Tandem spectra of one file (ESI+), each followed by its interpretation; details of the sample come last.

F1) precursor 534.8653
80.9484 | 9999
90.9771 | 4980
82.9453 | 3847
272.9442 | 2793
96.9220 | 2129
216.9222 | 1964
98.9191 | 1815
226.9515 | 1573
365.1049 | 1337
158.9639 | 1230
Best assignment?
Reads as inorganic or metal-containing ion. Retention 48 s.

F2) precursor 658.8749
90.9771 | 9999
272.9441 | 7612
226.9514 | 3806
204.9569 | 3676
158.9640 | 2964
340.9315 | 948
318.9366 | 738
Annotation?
Reads as inorganic or metal-containing ion. Retention 44 s.

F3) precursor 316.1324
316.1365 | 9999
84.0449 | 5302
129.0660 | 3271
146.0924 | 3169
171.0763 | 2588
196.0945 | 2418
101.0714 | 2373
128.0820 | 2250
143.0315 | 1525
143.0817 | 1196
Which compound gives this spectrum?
Low-mass fragments fit 171.0763 C7H11N2O3+, 101.0714 C4H9N2O+, 84.0449 C4H6NO+. Possible markers: 84.0449 (glutamate or glutamine fragment). Retention 60 s.

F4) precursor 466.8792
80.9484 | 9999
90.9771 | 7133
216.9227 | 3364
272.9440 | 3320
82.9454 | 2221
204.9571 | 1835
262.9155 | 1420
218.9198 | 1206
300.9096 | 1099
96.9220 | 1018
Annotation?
Reads as inorganic or metal-containing ion. Retention 47 s.

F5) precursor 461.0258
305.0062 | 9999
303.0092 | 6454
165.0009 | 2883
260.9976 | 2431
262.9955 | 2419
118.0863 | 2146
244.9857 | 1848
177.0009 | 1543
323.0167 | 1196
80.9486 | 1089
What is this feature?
Ranked ion formulas (unconfirmed): C12H18N2O13PS+ 0.18. Low-mass fragments fit 118.0863 C5H12NO2+. Retention 52 s.

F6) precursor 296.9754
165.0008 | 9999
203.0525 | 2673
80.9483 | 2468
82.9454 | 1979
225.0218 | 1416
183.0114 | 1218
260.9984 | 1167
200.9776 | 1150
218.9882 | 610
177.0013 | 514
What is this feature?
Ranked ion formulas (unconfirmed): C10H11Cl2O4S+ 0.11. Precursor loses HCl to 260.9984. Retention 51 s.

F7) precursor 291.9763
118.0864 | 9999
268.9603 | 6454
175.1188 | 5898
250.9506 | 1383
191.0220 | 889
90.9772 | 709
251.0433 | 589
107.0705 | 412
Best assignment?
Reads as inorganic or metal-containing ion. This scan alone may not settle the call. Retention 45 s.

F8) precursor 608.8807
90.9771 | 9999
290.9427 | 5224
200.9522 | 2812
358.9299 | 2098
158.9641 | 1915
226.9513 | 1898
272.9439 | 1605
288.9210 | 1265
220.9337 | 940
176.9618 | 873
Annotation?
Reads as inorganic or metal-containing ion. Retention 45 s.

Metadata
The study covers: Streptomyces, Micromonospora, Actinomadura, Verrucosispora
MS platform: Q Exactive
Time: 7 days
Strain: PTE-014
Extract: ethyl acetate
Material: bacterial culture crude extract
Medium: medium A1
Method: Q Exactive, C18, positive mode
Project: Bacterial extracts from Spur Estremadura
